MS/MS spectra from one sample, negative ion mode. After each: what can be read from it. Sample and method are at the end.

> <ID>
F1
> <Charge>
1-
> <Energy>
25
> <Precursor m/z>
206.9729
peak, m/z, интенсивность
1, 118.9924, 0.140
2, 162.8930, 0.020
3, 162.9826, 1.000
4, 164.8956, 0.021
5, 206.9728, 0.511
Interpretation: Reads as inorganic or metal-containing ion. Elutes at 17.2 min.

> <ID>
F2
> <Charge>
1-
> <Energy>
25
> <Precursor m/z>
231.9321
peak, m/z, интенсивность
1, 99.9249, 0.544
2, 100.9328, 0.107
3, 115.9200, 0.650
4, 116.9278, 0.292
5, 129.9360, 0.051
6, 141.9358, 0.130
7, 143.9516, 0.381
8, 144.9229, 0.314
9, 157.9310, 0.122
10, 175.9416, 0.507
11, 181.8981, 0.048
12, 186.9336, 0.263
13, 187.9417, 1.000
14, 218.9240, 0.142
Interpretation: Reads as inorganic or metal-containing ion. Elutes at 17.2 min.

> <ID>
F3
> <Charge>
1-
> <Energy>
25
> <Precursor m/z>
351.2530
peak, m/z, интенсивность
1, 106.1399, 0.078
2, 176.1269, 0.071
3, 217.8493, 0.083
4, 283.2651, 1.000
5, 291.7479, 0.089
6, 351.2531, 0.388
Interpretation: Tentative composition C19H36NaO4-. Another ion of the same compound would help confirm this. Elutes at 17.2 min.

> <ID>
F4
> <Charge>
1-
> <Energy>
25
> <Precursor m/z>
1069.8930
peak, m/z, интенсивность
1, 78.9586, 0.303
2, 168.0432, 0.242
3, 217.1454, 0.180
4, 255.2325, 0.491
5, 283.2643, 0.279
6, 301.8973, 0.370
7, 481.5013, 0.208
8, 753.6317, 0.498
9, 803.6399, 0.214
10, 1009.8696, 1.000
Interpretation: Precursor loses C2H4O2 to 1009.8696. Fragment formulas: 1009.8696 C60H118N2O7P-, 753.6317 C44H86N2O5P-. Tentative composition C62H122N2O9P-. Elutes at 17.2 min.

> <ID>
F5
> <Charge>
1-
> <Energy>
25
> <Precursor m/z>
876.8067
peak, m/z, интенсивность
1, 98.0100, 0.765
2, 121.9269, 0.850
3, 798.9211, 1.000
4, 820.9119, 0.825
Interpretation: Tentative composition C55H106NO6-. A better scan would help confirm this. Much of the strong signal is not assigned to this ion. The spectrum may be mixed. Elutes at 17.2 min.

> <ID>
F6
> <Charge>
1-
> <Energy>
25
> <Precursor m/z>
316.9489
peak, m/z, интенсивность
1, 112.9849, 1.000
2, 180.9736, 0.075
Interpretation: Reads as inorganic or metal-containing ion. Elutes at 17.2 min.

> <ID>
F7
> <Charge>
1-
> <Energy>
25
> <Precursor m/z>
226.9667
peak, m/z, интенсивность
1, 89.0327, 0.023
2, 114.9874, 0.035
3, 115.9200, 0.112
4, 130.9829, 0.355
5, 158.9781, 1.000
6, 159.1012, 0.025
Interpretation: Reads as inorganic or metal-containing ion. Elutes at 17.2 min.

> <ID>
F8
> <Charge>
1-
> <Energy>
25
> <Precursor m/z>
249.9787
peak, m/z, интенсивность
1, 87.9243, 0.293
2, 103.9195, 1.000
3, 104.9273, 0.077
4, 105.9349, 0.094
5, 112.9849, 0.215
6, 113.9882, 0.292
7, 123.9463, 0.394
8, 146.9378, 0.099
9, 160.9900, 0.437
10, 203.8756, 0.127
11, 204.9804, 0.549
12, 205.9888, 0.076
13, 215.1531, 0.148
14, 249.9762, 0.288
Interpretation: Reads as inorganic or metal-containing ion. Elutes at 17.3 min.

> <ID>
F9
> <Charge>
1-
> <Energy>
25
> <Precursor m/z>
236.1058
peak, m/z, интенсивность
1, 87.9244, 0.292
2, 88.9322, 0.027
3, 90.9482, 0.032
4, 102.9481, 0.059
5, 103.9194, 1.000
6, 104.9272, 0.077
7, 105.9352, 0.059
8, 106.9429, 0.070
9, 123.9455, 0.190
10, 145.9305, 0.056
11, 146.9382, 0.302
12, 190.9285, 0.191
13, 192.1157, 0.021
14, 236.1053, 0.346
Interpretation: Reads as inorganic or metal-containing ion. The spectrum may be mixed. Elutes at 17.3 min.

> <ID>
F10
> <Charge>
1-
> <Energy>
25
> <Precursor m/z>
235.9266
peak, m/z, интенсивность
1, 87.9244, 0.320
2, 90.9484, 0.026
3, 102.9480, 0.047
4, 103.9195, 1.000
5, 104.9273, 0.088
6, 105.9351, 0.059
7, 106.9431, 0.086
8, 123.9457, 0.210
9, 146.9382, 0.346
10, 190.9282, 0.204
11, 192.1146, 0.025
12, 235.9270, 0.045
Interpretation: Reads as inorganic or metal-containing ion. Elutes at 17.3 min.

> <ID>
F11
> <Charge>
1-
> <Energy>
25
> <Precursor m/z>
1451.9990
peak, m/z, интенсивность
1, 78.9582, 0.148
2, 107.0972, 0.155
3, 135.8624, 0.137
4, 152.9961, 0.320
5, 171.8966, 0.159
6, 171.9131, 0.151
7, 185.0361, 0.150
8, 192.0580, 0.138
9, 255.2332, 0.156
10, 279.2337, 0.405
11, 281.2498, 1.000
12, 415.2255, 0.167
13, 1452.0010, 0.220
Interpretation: Peaks explained: 281.2498 C18H33O2-, 279.2337 C18H31O2-, 255.2332 C16H31O2-, 152.9961 C3H6O5P-. Tentative composition C81H145O17P2-. Class: Glycerophospholipids. Elutes at 17.3 min.

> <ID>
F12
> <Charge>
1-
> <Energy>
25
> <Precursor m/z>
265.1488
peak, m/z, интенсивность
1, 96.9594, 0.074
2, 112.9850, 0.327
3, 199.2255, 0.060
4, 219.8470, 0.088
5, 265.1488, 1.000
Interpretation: Tentative composition C12H25O4S-. Elutes at 17.3 min.

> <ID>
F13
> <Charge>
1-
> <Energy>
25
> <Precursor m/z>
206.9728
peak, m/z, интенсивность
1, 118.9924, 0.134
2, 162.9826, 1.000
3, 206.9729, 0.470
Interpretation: Reads as inorganic or metal-containing ion. A better scan would help confirm this. Elutes at 17.3 min.

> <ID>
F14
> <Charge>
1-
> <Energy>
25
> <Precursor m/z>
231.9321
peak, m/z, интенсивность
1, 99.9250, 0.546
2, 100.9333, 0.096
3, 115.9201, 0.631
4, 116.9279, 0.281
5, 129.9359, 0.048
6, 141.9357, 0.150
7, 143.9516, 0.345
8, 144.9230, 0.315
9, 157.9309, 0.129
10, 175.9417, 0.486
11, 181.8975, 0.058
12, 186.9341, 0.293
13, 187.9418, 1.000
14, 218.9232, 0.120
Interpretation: Reads as inorganic or metal-containing ion. Elutes at 17.3 min.

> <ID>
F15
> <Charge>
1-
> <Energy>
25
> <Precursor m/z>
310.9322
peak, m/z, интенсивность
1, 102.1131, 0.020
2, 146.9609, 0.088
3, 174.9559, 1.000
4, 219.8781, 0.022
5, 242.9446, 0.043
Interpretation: Reads as inorganic or metal-containing ion. Elutes at 17.3 min.

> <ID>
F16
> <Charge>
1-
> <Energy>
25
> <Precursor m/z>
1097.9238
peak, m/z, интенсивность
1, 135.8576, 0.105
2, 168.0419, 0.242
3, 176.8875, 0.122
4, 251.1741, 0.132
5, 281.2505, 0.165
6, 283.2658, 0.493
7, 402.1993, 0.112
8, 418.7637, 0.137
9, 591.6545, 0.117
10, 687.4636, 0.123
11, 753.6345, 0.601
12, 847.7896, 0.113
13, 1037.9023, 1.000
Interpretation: Precursor loses C2H4O2 to 1037.9023. No formula scored well. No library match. Elutes at 17.3 min.

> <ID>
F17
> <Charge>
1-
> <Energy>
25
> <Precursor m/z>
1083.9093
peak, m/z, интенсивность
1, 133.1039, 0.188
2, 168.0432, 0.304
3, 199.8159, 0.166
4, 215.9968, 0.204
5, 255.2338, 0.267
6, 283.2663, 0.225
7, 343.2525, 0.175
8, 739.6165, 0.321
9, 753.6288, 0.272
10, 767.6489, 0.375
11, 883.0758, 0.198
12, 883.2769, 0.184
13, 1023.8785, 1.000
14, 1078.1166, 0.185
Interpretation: Main product ions: 1023.8785 C62H120O8P-, 739.6165 C43H84N2O5P-, 255.2338 C16H31O2-, 168.0432 C4H11NO4P-. C63H124N2O9P-; most likely C62H123N2O7P as [M+HCOO]-. No structure assigned. Elutes at 17.3 min.

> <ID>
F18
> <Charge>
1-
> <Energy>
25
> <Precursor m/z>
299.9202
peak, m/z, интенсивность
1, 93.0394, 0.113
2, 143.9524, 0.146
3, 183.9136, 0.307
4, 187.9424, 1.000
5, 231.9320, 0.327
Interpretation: Reads as inorganic or metal-containing ion. A better scan would help confirm this. Elutes at 17.3 min.

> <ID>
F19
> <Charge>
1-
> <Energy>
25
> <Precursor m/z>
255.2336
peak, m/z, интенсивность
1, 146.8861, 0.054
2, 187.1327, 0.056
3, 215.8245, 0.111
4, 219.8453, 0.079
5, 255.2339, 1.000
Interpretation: Tentative composition C16H31O2-. May be an in-source fragment. Elutes at 17.3 min.

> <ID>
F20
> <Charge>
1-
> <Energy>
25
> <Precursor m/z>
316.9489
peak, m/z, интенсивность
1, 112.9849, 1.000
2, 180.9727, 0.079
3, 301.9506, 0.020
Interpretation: Reads as inorganic or metal-containing ion. Elutes at 17.3 min.

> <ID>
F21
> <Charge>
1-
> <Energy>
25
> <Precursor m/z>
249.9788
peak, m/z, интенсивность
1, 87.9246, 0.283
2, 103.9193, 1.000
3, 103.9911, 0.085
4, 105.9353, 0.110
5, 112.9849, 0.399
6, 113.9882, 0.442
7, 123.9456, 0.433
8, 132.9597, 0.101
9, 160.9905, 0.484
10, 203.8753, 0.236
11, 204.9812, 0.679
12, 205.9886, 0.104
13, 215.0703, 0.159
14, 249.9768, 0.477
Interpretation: Reads as inorganic or metal-containing ion. Elutes at 17.4 min.

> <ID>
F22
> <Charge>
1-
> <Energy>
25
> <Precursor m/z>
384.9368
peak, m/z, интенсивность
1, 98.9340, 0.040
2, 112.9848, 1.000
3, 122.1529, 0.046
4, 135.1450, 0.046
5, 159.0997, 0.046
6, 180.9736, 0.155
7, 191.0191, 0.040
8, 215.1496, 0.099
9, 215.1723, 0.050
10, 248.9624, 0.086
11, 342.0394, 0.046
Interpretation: Reads as salt cluster ion (C6O6F9Na2-). Elutes at 17.4 min.

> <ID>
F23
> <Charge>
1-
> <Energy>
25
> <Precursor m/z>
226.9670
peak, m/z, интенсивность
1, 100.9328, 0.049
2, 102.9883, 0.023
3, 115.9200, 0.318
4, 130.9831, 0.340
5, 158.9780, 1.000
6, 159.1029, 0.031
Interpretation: Reads as inorganic or metal-containing ion. Elutes at 17.4 min.

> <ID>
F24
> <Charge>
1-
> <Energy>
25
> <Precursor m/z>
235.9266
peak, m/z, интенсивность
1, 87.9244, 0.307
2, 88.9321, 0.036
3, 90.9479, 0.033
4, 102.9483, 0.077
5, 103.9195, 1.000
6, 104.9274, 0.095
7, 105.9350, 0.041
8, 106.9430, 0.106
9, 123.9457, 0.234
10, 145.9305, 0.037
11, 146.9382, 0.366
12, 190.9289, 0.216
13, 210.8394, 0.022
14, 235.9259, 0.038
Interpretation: Reads as inorganic or metal-containing ion. Elutes at 17.4 min.

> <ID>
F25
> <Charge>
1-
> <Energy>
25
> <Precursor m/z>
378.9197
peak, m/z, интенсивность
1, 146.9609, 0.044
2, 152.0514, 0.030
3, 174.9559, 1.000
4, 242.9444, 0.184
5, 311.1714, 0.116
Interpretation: Reads as inorganic or metal-containing ion. Elutes at 17.4 min.

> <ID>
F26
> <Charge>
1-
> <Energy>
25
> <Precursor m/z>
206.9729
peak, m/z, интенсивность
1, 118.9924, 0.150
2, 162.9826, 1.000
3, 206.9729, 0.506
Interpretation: Reads as inorganic or metal-containing ion. Elutes at 17.4 min.

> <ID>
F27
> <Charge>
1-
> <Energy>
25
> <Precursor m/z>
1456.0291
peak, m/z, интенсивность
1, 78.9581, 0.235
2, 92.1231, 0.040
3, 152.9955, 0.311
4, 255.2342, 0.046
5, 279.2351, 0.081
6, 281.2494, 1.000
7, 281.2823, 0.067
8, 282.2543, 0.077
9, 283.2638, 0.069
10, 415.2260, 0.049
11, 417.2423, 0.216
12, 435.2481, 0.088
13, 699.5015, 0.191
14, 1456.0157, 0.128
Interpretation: Tentative composition C81H147O17P2-. The selected precursor is its M+2 isotope peak. Elutes at 17.4 min.

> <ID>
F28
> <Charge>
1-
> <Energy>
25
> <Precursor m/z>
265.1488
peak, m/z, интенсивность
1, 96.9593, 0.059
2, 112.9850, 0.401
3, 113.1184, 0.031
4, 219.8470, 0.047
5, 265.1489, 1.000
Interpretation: Tentative composition C12H25O4S-. Elutes at 17.4 min.

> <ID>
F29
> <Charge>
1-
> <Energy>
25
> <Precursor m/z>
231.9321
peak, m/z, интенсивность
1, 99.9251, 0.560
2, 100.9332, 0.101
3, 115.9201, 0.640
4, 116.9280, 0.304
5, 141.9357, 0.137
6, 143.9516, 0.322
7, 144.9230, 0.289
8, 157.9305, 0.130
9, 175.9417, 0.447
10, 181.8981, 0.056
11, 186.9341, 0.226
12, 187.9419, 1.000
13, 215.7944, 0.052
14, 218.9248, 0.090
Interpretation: Reads as inorganic or metal-containing ion. Elutes at 17.4 min.

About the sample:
Sample origin: Homo sapiens
Mass spectrometer: ABI Sciex 6600 TripleTOF
Genotype: wild type
Strain: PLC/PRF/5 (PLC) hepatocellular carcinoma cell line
Material: Cultured cells
Sample: chromatography: HILIC; ACQUITY UPLC BEH Amide (100 x 2.1mm,1.7um)
Data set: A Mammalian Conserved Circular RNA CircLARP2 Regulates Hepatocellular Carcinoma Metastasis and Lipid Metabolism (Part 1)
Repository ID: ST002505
